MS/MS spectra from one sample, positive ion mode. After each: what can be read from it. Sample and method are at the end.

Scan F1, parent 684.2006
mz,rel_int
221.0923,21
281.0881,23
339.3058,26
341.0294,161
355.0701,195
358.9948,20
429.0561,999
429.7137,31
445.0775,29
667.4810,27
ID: Reads as siloxane background ion. A better scan would help confirm this. Confidence 0.93. It comes off at 21.7 min.

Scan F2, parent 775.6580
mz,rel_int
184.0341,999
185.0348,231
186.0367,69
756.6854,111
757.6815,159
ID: Tentative composition C44H90N2O6P+. The selected precursor is its M+2 isotope peak. It comes off at 22.5 min.

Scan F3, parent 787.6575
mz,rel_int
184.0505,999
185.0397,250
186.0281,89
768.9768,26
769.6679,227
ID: Tentative composition C45H90N2O6P+. The selected precursor is its M+2 isotope peak. It comes off at 22.1 min.

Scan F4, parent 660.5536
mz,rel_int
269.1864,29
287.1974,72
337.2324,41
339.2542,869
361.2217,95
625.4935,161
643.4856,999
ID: Composition C41H74NO5+; not identified further. A better scan would help confirm this. Some main peaks are unassigned, so the spectrum may be mixed. It comes off at 22.1 min.

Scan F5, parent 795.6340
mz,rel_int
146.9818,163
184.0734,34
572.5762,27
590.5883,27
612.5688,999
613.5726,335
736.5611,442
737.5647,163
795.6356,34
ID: C44H89N2NaO6P+; most likely C44H89N2O6P as [M+Na]+. No structure assigned. Confidence 0.78. It comes off at 22.5 min.
Peak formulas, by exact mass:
146.9818 = C2H5NaO4P+
736.5611 = C41H80NNaO6P+ (loss of C3H9N)
795.6356 = C44H89N2NaO6P+ (precursor)

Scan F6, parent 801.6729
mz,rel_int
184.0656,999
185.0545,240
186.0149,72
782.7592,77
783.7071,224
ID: Tentative composition C46H92N2O6P+. The selected precursor is its M+2 isotope peak. It comes off at 22.4 min.

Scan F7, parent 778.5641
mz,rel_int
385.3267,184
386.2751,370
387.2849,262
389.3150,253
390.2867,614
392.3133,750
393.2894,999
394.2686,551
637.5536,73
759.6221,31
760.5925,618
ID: Tentative composition C45H79NO7P+. The selected precursor is its M+2 isotope peak. It comes off at 21.3 min.

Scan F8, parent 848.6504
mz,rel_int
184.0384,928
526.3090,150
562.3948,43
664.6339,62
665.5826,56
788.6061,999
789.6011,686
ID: C50H91NO7P+; most likely C50H90NO7P as [M+H]+. No structure assigned. A better scan would help confirm this. Confidence 0.75. It comes off at 22.5 min.
Peak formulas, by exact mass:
184.0384 = C11H6NO2+
665.5826 = C38H82O6P+
788.6061 = C48H85O6P+•
789.6011 = C47H84NO6P+•

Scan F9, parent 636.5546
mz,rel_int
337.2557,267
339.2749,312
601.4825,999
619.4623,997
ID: Composition C39H74NO5+; not identified further. A better scan would help confirm this. Some main peaks are unassigned, so the spectrum may be mixed. It comes off at 22.4 min.

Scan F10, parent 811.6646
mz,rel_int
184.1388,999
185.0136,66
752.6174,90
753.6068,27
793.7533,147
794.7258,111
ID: Tentative composition C47H92N2O6P+. A better scan would help confirm this. It comes off at 21.9 min.

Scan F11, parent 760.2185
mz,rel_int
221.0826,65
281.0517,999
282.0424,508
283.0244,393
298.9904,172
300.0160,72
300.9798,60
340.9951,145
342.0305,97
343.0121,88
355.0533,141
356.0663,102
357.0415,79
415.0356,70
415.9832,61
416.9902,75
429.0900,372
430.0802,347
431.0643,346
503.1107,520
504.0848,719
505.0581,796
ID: Reads as siloxane background ion. A better scan would help confirm this. Confidence 0.93. It comes off at 22.6 min.

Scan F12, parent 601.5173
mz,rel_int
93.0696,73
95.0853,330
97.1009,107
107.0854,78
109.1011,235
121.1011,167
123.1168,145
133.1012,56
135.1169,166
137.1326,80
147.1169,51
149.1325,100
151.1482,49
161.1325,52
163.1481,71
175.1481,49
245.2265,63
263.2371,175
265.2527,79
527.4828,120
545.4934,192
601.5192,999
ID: Tentative composition C39H69O4+. Confidence 0.85. It comes off at 22.3 min.
Peak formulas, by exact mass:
93.0696 = C7H9+
95.0853 = C7H11+
97.1009 = C7H13+
107.0854 = C8H11+
109.1011 = C8H13+
121.1011 = C9H13+
123.1168 = C9H15+
133.1012 = C10H13+
135.1169 = C10H15+
137.1326 = C10H17+
147.1169 = C11H15+
149.1325 = C11H17+
151.1482 = C11H19+
161.1325 = C12H17+
163.1481 = C12H19+
175.1481 = C13H19+
245.2265 = C18H29+
263.2371 = C18H31O+
265.2527 = C18H33O+
527.4828 = C36H63O2+ (loss of C3H6O2)
545.4934 = C36H65O3+ (loss of C3H4O)
601.5192 = C39H69O4+ (precursor)

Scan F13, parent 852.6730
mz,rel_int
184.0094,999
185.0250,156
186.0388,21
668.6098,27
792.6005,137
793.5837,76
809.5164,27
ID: Tentative composition C50H93NO7P+. The selected precursor is its M+2 isotope peak. It comes off at 22.7 min.

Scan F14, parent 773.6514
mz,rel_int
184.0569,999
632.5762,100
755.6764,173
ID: Tentative composition C44H90N2O6P+. A better scan would help confirm this. Some main peaks are unassigned, so the spectrum may be mixed. It comes off at 22.2 min.

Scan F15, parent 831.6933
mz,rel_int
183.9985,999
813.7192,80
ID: Tentative composition C47H96N2O7P+. A better scan would help confirm this. It comes off at 22.3 min.

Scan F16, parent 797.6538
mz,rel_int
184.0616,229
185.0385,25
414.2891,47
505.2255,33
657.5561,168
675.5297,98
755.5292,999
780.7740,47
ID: Composition C46H90N2O6P+; not identified further. A better scan would help confirm this. Some main peaks are unassigned, so the spectrum may be mixed. It comes off at 21.3 min.

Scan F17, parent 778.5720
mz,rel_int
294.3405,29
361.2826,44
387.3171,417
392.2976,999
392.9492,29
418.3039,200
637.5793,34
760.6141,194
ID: Composition C45H81NO7P+; not identified further. A better scan would help confirm this. It comes off at 21.7 min.

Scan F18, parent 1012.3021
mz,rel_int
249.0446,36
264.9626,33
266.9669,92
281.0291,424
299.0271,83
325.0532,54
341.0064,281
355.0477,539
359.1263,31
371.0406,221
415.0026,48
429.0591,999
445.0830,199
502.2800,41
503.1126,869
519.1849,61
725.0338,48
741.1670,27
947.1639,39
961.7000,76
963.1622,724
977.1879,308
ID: Reads as siloxane background ion. A better scan would help confirm this. Confidence 0.93. It comes off at 21.4 min.

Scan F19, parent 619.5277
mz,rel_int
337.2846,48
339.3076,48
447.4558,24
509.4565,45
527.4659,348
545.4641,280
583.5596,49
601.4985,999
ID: Composition C39H71O5+; not identified further. A better scan would help confirm this. Some main peaks are unassigned, so the spectrum may be mixed. It comes off at 22.3 min.

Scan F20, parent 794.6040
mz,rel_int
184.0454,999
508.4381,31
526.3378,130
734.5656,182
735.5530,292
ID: Composition C46H85NO7P+; not identified further. A better scan would help confirm this. It comes off at 21.4 min.

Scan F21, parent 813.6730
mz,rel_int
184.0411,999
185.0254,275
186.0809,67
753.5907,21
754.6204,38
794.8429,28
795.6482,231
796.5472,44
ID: Tentative composition C47H92N2O6P+. The selected precursor is its M+2 isotope peak. It comes off at 22.2 min.

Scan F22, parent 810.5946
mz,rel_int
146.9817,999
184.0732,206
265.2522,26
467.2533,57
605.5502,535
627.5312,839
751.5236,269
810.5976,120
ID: Composition C44H86NNaO8P+; not identified further. A better scan would help confirm this. Confidence 0.92. It comes off at 21.8 min.
Peak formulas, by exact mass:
146.9817 = C2H5NaO4P+
467.2533 = C23H41NaO6P+
605.5502 = C39H73O4+
751.5236 = C41H77NaO8P+ (loss of C3H9N)
810.5976 = C44H86NNaO8P+ (precursor)

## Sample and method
Species: Homo sapiens
Study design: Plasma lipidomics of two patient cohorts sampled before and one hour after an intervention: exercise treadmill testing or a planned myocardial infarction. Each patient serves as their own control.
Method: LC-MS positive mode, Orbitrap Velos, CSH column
Extract: modified Folch chloroform/methanol
Material: plasma
Study: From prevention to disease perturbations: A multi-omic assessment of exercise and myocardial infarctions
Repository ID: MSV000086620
